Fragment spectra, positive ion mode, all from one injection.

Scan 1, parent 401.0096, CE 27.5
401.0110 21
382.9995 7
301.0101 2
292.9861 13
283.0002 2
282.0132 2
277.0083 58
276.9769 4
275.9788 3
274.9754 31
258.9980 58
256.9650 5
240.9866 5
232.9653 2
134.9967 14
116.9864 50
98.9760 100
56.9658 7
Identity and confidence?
Probably not a sample metabolite as such: calcium adduct ion, CaC13H15NO9S+.

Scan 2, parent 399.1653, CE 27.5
237.1125 4
163.0755 56 C10H11O2+
161.0597 4
148.0520 11 C9H8O2+•
145.0496 4 C6H9O4+
133.0485 3
132.0445 4
131.0494 100 C9H7O+
127.0393 8 C6H7O3+
117.0552 2
109.0287 4
103.0548 45 C8H7+
99.0447 3
97.0291 9 C5H5O2+
85.0291 26 C4H5O2+
81.0343 5 C5H5O+
70.0659 2
69.0343 8 C4H5O+
61.0294 3
57.0344 7 C3H5O+
Which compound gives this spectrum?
Tentatively COc1cc(C=CCO)ccc1OC(CO)COC1OC(CO)C(O)C(O)C1O or a related isomer (C19H28O10, [M+H-H2O]+).
Structure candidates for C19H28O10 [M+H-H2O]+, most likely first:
14% COc1cc(C=CCO)ccc1OC(CO)COC1OC(CO)C(O)C(O)C1O
4% COc1cc(C=CCOC(CO)COC2OC(CO)C(O)C(O)C2O)ccc1O
82% other

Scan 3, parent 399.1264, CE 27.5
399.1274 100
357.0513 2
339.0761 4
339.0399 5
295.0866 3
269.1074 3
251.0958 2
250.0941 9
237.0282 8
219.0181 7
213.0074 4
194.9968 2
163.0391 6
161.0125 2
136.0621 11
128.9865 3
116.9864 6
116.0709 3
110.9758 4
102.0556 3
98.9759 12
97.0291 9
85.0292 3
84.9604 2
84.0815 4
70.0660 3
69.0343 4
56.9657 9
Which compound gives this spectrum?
Fragments with one fitting formula: 136.0621 C5H6N5+, 116.0709 C5H10NO2+, 102.0556 C4H8NO2+, 97.0291 C5H5O2+, 85.0292 C4H5O2+, 84.0815 C5H10N+. Possible markers: 136.0621 (protonated adenine), 84.0815 (lysine or pipecolate immonium). No formula scored well. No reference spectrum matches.

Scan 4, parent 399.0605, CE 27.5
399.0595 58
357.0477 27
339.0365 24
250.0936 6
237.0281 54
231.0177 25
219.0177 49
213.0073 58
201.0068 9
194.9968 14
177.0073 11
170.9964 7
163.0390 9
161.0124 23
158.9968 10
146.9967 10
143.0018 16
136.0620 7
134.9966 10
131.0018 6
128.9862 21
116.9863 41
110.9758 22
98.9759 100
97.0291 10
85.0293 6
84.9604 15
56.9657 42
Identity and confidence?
Probably not a sample metabolite as such: calcium adduct ion, CaC15H19O10+.

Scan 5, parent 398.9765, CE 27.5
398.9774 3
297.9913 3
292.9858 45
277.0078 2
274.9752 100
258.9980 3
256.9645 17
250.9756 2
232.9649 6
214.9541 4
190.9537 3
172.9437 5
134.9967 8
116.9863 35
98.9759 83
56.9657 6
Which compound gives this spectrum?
Likely inorganic or metal-containing ion.

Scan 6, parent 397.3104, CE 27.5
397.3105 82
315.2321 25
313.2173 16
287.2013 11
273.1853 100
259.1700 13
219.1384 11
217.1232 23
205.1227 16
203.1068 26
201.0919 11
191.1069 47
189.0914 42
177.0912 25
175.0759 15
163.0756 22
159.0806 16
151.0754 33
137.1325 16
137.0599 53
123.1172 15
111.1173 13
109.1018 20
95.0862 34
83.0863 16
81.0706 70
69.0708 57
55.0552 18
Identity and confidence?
Fragments with one fitting formula: 137.1325 C10H17+, 123.1172 C9H15+, 111.1173 C8H15+, 109.1018 C8H13+, 95.0862 C7H11+, 83.0863 C6H11+, 81.0706 C6H9+. No formula scored well. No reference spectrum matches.

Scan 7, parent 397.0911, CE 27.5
397.0919 49 C21H17O8+ precursor
379.0813 27 C21H15O7+ (H2O lost)
367.0813 10 C20H15O7+ (CH2O lost)
361.0707 11 C21H13O6+ (2 H2O lost)
351.0864 9 C20H15O6+ (CH2O2 lost)
349.0707 25 C20H13O6+ (CH4O2 lost)
337.0707 5 C19H13O6+ (C2H4O2 lost)
333.0757 7 C20H13O5+ (CH2O2 + H2O lost)
323.0912 34 C19H15O5+ (C2H2O3 lost)
321.0758 6 C19H13O5+ (C2H4O3 lost)
309.0756 9 C18H13O5+ (C3H4O3 lost)
309.0392 4 C17H9O6+ (C4H8O2 lost)
308.0679 5
307.0600 4 C18H11O5+ (C3H6O3 lost)
305.0807 5 C19H13O4+ (C2H4O4 lost)
297.0757 5 C17H13O5+
295.0964 5 C18H15O4+
295.0602 7 C17H11O5+
284.0653 4
283.0601 100 C16H11O5+
281.0807 4 C17H13O4+
271.0602 7 C15H11O5+
267.0653 4
183.0290 5 C8H7O5+
165.0184 21 C8H5O4+
145.0285 4
121.0287 12 C7H5O2+
119.0495 4 C8H7O+
What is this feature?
Ion C21H17O8+, likely [M+H]+ of C21H16O8; structure open.

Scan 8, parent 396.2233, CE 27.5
217.1438 100 C11H21O4+
203.1282 3
180.0866 3
171.1382 56 C10H19O2+
157.1224 4
151.0386 2
139.1120 53 C9H15O+
127.0393 2
121.1017 6 C9H13+
111.1174 28 C8H15+
98.9760 2
97.1018 33 C7H13+
97.0656 5 C6H9O+
97.0291 4 C5H5O2+
95.0861 5 C7H11+
93.0704 3
85.0292 9 C4H5O2+
83.0498 3
81.0707 8 C6H9+
69.0708 36 C5H9+
69.0344 6 C4H5O+
55.0551 6 C4H7+
Identity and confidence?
Ion C17H34NO9+, likely [M+NH4]+ of C17H30O9; structure open.

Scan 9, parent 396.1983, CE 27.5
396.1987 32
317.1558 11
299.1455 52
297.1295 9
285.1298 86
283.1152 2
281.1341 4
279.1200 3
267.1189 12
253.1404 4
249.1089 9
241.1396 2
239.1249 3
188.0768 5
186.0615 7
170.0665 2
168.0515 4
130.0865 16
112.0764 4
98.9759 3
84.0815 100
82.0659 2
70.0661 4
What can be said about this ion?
Formula candidates: C15H30N3O9+, score 0.56. Assuming C15H30N3O9+: fragment formulas: 317.1558 C10H25N2O9+, 299.1455 C10H23N2O8+, 297.1295 C10H21N2O8+, 285.1298 C9H21N2O8+, 267.1189 C9H19N2O7+, 253.1404 C9H21N2O6+, 249.1089 C9H17N2O6+, 186.0615 C4H12NO7+, 168.0515 C4H10NO6+, 130.0865 C6H12NO2+, 112.0764 C6H10NO+, 84.0815 C5H10N+. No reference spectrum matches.

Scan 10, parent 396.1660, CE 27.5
326.1239 5 C15H20NO7+ (C4H6O lost)
309.0977 2
164.0709 18 C9H10NO2+
147.0443 100 C9H7O2+
119.0496 18 C8H7O+
91.0549 5 C7H7+
70.0660 5
Best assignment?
Tentative composition C19H26NO8+.
Structure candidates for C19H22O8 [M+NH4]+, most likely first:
14% COC(=O)CC1C(OC(=O)C=Cc2ccc(O)cc2)CC2(O)COC(O)C12
86% other

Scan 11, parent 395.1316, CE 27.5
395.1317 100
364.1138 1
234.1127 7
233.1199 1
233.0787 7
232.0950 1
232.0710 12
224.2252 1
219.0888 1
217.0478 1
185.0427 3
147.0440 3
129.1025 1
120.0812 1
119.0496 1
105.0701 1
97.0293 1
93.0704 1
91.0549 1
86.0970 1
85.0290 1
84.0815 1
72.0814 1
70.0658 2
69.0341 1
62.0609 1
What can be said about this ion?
Losses from the precursor: C6H10O5 to 233.0787. Fragments with one fitting formula: 129.1025 C6H13N2O+, 86.0970 C5H12N+, 85.0290 C4H5O2+, 84.0815 C5H10N+, 72.0814 C4H10N+, 70.0658 C4H8N+. Possible markers: 70.0658 (proline immonium). Formula candidates: C15H19N6O7+, score 0.31. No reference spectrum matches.

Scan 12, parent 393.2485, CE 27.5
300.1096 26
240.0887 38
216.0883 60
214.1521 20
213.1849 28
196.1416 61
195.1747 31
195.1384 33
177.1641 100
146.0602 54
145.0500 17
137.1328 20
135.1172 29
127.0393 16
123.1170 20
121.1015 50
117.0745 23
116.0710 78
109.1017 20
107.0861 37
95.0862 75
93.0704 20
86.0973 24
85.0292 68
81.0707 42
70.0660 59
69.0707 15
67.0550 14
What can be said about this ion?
Losses from the precursor: C6H12O6 to 213.1849. Fragments with one fitting formula: 145.0500 C6H9O4+, 137.1328 C10H17+, 135.1172 C10H15+, 127.0393 C6H7O3+, 123.1170 C9H15+, 121.1015 C9H13+, 116.0710 C5H10NO2+, 109.1017 C8H13+, 107.0861 C8H11+, 95.0862 C7H11+, 93.0704 C7H9+, 85.0292 C4H5O2+. No formula scored well. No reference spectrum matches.

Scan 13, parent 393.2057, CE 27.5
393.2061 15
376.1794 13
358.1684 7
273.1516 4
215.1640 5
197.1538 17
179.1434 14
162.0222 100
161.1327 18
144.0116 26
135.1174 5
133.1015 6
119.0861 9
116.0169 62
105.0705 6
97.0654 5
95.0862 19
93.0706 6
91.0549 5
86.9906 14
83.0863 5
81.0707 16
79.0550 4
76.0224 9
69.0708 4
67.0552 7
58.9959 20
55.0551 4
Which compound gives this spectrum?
Losses from the precursor: NH3 to 376.1794. Formula candidates: C17H33N2O6S+, score 0.88. The first would be C17H32N2O6S as [M+H]+. Assuming C17H33N2O6S+: peaks explained: 376.1794 C17H30NO6S+, 358.1684 C17H28NO5S+, 215.1640 C12H23O3+, 197.1538 C12H21O2+, 179.1434 C12H19O+, 162.0222 C5H8NO3S+, 161.1327 C12H17+, 144.0116 C5H6NO2S+, 135.1174 C10H15+, 133.1015 C10H13+, 119.0861 C9H11+, 116.0169 C4H6NOS+, 105.0705 C8H9+, 97.0654 C6H9O+, 95.0862 C7H11+, 93.0706 C7H9+, 91.0549 C7H7+, 86.9906 C3H3OS+, 83.0863 C6H11+, 81.0707 C6H9+, 79.0550 C6H7+, 76.0224 C2H6NS+, 69.0708 C5H9+, 67.0552 C5H7+, 58.9959 C2H3S+, 55.0551 C4H7+. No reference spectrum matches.

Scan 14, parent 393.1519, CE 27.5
393.1523 38 C16H21N6O6+ precursor
375.1417 5 C16H19N6O5+ (H2O lost)
361.1259 5 C15H17N6O5+ (CH4O lost)
343.1163 2
333.1293 2
300.1094 54 C14H14N5O3+ (C2H7NO3 lost)
272.1142 4
268.0836 5 C13H10N5O2+
258.0990 3
246.0988 7
241.0952 2
240.0882 55
230.1038 10
226.0724 3
225.0650 10 C11H7N5O+•
218.1038 5
217.0954 3
216.0883 100 C10H10N5O+
204.0883 7 C9H10N5O+
116.0711 3
70.0659 3
What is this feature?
[M+H]+ of C16H20N6O6; best candidate, uncertain: COC(=O)NC(C(=O)OC)C(O)Cc1c(C)nc2n(C)c3nc[nH]c3c(=O)n12. Class: Carboxylic acids and derivatives.
Structure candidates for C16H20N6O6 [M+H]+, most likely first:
65% COC(=O)NC(C(=O)OC)C(O)Cc1c(C)nc2n(C)c3nc[nH]c3c(=O)n12
3% COC(=O)NC(CC(O)c1c(C)nc2n(C)c3nc[nH]c3c(=O)n12)C(=O)OC (in silico)
32% other

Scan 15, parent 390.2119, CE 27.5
211.1332 100 C12H19O3+
193.1226 34 C12H17O2+
192.1470 7
191.1437 3
175.1119 11 C12H15O+
174.1359 6
173.1321 4 C13H17+
147.1169 11 C11H15+
137.0596 8 C8H9O2+
133.1012 3
132.0892 3
121.1018 6 C9H13+
119.0860 3
109.1017 59 C8H13+
109.0655 9 C7H9O+
107.0859 6 C8H11+
105.0702 5 C8H9+
97.0292 4 C5H5O2+
96.0895 2
95.0862 96 C7H11+
95.0496 3
93.0706 9 C7H9+
91.0550 5 C7H7+
85.0291 7 C4H5O2+
81.0708 6 C6H9+
70.0659 3
69.0344 3
67.0554 6 C5H7+
What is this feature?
Tentative composition C18H32NO8+.
Structure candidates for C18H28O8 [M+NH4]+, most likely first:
19% CCC=CCC1C(=O)CCC1CC(=O)OC1OC(CO)C(O)C(O)C1O
5% CC(O)C=CC1C(OC2OC(CO)C(O)C(O)C2O)=CC(=O)CC1(C)C
4% CC(CCC1OC(=O)C2=CCCCC21)OC1OC(CO)C(O)C(O)C1O
72% other

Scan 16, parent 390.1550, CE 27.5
390.1549 68 C20H24NO7+ precursor
345.0973 82 C18H17O7+ (C2H7N lost)
330.0734 24 C17H14O7+•
295.0602 7 C17H11O5+ (C3H13NO2 lost)
285.0757 13 C16H13O5+
271.0609 6 C15H11O5+
269.0811 100 C16H13O4+
254.0576 48 C15H10O4+•
253.0500 14
243.0654 18 C14H11O4+
241.0859 6 C15H13O3+
237.0550 6
228.1680 5
226.0624 7
215.0707 5 C13H11O3+
213.0553 5 C13H9O3+
212.0464 5
210.1570 6
209.0599 6 C14H9O2+
192.1467 10
191.1433 5 C13H19O+
181.0647 4 C13H9O+
174.1360 8
134.1047 17
133.1014 19 C10H13+
99.0447 5 C5H7O2+
85.0291 7 C4H5O2+
58.0661 48 C3H8N+
Identity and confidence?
Ion C20H24NO7+, likely [M+H]+ of C20H23NO7; structure open.

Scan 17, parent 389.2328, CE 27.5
329.2110 26 C21H29O3+ (C2H4O2 lost)
297.1851 11 C20H25O2+ (C3H8O3 lost)
273.1487 28 C17H21O3+
245.1191 6
233.1182 12 C14H17O3+
219.1018 15 C13H15O3+
217.0869 10 C13H13O3+
205.0864 29 C12H13O3+
197.0966 6 C14H13O+
193.0865 19 C11H13O3+
187.0751 5 C12H11O2+
169.1009 6 C13H13+
167.0845 7
167.0706 40 C9H11O3+
161.0602 46 C10H9O2+
145.0659 7 C10H9O+
137.1328 11 C10H17+
133.0651 15 C9H9O+
109.1018 9 C8H13+
105.0703 20 C8H9+
103.0546 7 C8H7+
95.0861 26 C7H11+
93.0705 12 C7H9+
81.0707 100 C6H9+
79.0552 14 C6H7+
69.0708 33 C5H9+
67.0551 11 C5H7+
55.0551 8 C4H7+
Annotation?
Tentative composition C23H33O5+.

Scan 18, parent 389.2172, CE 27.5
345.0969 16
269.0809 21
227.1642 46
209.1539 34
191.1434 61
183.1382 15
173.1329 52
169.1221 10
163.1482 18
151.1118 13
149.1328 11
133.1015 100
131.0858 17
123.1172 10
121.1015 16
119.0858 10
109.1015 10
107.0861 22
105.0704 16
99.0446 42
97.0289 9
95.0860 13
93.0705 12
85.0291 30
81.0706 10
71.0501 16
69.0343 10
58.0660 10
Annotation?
Losses from the precursor: C6H10O5 to 227.1642, C6H12O6 to 209.1539. Formula candidates: C19H33O8+, score 0.76. The first would be C19H32O8 as [M+H]+. Assuming C19H33O8+: assigned ions: 227.1642 C13H23O3+, 209.1539 C13H21O2+, 191.1434 C13H19O+, 183.1382 C11H19O2+, 173.1329 C13H17+, 169.1221 C10H17O2+, 163.1482 C12H19+, 151.1118 C10H15O+, 149.1328 C11H17+, 133.1015 C10H13+, 131.0858 C10H11+, 123.1172 C9H15+, 121.1015 C9H13+, 119.0858 C9H11+, 109.1015 C8H13+, 107.0861 C8H11+, 105.0704 C8H9+, 99.0446 C5H7O2+, 97.0289 C5H5O2+, 95.0860 C7H11+, 93.0705 C7H9+, 85.0291 C4H5O2+, 81.0706 C6H9+, 71.0501 C4H7O+, 69.0343 C4H5O+. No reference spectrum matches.

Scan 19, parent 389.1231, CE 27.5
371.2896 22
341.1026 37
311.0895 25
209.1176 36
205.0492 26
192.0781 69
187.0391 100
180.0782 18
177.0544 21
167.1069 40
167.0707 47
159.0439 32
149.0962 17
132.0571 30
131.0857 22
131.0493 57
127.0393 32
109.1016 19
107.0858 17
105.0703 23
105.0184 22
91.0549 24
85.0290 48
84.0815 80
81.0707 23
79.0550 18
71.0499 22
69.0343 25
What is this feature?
Fragments with one fitting formula: 149.0962 C10H13O+, 131.0857 C10H11+, 127.0393 C6H7O3+, 109.1016 C8H13+, 107.0858 C8H11+, 105.0703 C8H9+, 105.0184 C3H5O4+, 91.0549 C7H7+, 85.0290 C4H5O2+, 84.0815 C5H10N+, 79.0550 C6H7+, 71.0499 C4H7O+. Possible markers: 91.0549 (benzyl or tropylium), 84.0815 (lysine or pipecolate immonium). No formula scored well. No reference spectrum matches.

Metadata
Study organism: Zanthoxylum armatum
Mass spectrometer: Q Exactive
Title: Reference metabolome of Zanthoxylum armatum, several tissues, redundant spectra removed
